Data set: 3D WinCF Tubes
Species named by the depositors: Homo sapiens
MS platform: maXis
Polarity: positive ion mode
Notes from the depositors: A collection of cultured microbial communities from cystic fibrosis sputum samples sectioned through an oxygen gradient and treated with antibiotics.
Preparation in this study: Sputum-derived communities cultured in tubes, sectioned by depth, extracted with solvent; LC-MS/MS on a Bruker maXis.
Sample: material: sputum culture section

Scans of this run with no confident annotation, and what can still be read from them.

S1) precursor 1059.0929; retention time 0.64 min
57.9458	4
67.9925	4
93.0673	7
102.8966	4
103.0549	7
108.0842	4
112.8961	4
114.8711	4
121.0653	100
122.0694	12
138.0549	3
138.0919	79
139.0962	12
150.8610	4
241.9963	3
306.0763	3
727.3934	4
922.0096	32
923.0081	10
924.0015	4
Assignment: Small ions: 138.0919 C8H12NO+, 121.0653 C8H9O+, 103.0549 C8H7+.

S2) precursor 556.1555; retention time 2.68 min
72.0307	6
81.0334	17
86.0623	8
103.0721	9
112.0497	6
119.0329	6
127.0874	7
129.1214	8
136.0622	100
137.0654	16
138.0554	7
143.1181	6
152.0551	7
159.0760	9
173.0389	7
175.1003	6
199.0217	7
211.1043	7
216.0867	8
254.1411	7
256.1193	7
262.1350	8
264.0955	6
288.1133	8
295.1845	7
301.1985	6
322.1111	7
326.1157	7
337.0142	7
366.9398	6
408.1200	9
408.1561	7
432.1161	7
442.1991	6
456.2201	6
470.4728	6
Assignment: Tentative composition C20H27N7O10P+.
Possible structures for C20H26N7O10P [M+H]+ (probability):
0.44 Cc1cn(C2CC(OP(=O)(O)OCC3OC(n4cnc5c(N)ncnc54)CC3O)C(CO)O2)c(=O)[nH]c1=O
0.56 something else
Peaks:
81.0334 C5H5O+
112.0497 C4H6N3O+
119.0329 C4H7O4+
127.0874 C6H11N2O+
138.0554 C7H8NO2+
143.1181 C7H15N2O+
159.0760 C6H11N2O3+
408.1561 C16H23N7O4P+ loss of C4H4O6

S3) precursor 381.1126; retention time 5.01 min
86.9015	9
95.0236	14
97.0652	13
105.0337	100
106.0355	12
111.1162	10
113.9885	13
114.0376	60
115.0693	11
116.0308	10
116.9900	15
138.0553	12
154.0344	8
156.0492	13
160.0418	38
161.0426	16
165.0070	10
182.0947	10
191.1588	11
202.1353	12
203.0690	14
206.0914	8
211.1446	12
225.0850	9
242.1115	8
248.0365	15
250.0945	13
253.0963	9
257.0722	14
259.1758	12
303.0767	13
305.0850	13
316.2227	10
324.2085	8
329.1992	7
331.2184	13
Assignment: Small ions: 138.0553 C7H8NO2+, 111.1162 C8H15+. Tentative formulas, best first: C17H21N2O6S+ (87% of fragment height).

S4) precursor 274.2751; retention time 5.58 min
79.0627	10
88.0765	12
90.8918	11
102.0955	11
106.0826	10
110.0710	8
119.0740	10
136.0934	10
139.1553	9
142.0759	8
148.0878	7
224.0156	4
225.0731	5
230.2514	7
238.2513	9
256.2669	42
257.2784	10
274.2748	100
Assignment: Composition C16H36NO2+; not identified further. A better scan would help confirm this.

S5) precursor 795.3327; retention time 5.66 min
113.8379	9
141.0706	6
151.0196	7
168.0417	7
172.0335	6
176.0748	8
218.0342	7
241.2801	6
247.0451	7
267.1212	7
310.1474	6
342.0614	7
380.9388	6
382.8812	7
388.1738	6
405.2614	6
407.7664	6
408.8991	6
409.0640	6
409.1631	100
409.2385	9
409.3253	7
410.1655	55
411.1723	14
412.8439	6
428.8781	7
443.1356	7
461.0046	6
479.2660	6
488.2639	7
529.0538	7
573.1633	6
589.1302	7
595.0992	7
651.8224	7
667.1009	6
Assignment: Tentative composition C44H52NaO12+. Another ion of the same compound would help confirm this.
Peaks:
141.0706 C11H9+
247.0451 C9H11O8+
443.1356 C23H23O9+

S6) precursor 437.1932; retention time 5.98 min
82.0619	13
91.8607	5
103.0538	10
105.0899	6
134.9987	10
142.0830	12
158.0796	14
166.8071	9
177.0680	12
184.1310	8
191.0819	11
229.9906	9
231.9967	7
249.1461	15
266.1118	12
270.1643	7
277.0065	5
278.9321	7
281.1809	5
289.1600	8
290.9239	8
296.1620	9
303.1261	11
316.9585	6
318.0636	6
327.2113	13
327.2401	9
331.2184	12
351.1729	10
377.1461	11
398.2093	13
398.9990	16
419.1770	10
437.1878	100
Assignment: Tentative composition C24H30NaO6+. A better scan would help confirm this.

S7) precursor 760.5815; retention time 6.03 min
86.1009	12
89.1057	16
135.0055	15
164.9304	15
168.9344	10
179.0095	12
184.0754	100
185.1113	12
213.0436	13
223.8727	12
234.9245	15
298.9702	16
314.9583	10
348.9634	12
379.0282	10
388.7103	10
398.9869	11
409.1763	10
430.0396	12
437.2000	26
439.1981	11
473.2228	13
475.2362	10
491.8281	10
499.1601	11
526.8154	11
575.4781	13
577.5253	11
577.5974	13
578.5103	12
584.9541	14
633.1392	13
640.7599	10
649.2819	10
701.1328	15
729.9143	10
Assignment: C42H83NO8P+; most likely C42H82NO8P as [M+H]+. No structure assigned. Much of the strong signal is not assigned to this ion.

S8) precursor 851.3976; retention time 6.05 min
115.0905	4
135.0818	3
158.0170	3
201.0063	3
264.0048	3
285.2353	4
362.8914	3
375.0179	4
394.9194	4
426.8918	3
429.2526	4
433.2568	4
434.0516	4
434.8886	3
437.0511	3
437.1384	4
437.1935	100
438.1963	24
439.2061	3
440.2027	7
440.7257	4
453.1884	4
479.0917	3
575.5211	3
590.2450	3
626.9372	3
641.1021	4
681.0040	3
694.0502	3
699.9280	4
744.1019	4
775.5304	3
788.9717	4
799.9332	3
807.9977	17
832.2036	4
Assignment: Tentative composition C48H60NaO12+. A better scan would help confirm this.

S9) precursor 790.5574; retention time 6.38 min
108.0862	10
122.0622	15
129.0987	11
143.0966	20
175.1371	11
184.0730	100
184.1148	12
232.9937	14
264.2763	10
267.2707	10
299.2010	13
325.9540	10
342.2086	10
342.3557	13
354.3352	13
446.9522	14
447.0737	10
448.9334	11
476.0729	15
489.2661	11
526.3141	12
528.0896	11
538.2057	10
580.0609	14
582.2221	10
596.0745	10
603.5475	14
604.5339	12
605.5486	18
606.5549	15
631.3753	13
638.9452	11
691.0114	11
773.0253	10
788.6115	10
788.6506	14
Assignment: Tentative composition C42H81NO10P+.

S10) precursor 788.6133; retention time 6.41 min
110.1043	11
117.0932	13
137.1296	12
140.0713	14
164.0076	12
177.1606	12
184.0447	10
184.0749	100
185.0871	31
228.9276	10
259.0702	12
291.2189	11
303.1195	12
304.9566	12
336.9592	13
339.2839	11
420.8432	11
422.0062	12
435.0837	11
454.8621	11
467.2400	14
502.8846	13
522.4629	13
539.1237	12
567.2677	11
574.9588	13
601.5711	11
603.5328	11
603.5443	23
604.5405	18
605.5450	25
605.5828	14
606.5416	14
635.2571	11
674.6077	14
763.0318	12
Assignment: Tentative composition C44H87NO8P+.
Peaks:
140.0713 C7H10NO2+
259.0702 C11H16O5P+
522.4629 C29H65NO4P+
603.5328 C39H71O4+ loss of C5H16NO4P
605.5828 C40H77O3+ loss of C4H10NO5P
606.5416 C38H72NO4+ loss of C6H15O4P
674.6077 C43H80NO4+ loss of CH7O4P

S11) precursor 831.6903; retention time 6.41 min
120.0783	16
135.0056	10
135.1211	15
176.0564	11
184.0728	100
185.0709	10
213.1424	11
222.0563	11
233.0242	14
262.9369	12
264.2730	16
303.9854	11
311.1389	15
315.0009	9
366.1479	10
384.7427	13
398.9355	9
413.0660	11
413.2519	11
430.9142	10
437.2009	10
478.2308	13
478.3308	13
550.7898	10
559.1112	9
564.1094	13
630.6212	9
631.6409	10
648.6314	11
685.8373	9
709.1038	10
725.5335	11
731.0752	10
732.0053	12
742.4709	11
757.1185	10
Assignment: Tentative composition C47H96N2O7P+. A better scan would help confirm this.

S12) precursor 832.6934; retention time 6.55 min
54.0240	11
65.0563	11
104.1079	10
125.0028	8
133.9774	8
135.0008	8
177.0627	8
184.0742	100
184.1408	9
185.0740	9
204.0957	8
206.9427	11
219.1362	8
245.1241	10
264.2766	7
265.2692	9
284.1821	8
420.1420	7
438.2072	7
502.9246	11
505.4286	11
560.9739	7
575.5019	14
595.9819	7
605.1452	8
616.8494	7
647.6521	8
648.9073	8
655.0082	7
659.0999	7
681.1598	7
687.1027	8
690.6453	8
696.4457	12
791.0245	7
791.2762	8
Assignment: A weak lead: SM 42:0;O4, C47H97N2O8P, [M+H-H2O]+. What was isolated is the M+1 isotope of that ion.

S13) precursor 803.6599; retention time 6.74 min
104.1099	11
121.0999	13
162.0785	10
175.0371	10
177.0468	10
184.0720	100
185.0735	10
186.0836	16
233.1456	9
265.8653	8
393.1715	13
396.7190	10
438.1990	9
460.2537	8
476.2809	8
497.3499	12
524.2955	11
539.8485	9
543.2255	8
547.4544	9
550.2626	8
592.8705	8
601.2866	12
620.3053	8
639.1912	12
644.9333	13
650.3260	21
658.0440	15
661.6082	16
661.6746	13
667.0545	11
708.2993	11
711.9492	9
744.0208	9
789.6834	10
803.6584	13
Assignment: Tentative composition C45H92N2O7P+. A better scan would help confirm this.

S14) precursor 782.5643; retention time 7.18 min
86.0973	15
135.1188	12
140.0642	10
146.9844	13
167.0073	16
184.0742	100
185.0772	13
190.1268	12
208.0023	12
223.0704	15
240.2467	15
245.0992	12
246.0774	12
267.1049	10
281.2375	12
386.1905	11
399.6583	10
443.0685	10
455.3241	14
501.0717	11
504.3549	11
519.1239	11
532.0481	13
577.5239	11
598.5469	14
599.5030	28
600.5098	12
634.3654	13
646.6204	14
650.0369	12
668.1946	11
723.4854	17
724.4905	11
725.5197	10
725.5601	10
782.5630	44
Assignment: Likely the lipid PC 36:4 (C44H80NO8P, [M+H]+). A better scan would help confirm this.
Peaks:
86.0973 C5H12N+
146.9844 C4H4O4P+
223.0704 C8H16O5P+
246.0774 C13H12NO4+
455.3241 C26H48O4P+
599.5030 C39H67O4+ loss of C5H14NO4P
724.4905 C40H71NO8P+ loss of C4H10
782.5630 C44H81NO8P+ (precursor)

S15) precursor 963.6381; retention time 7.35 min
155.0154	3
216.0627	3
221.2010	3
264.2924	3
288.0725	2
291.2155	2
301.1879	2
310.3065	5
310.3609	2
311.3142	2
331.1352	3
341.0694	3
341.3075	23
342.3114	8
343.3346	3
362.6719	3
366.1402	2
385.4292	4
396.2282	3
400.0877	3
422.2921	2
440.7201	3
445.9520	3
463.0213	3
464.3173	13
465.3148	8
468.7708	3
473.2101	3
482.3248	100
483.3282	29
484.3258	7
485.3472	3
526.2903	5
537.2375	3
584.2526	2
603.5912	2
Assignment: Tentative composition C46H97N2O14P2+. A better scan would help confirm this.

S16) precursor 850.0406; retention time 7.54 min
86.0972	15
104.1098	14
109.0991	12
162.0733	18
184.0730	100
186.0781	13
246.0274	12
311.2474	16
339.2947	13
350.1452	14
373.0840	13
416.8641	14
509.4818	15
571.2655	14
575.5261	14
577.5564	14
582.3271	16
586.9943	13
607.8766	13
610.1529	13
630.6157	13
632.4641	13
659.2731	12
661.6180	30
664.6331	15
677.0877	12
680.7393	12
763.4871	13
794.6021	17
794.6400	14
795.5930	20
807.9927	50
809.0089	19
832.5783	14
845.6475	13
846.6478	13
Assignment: Losses from the precursor: C3H6 to 807.9927. Small ions: 86.0972 C5H12N+.
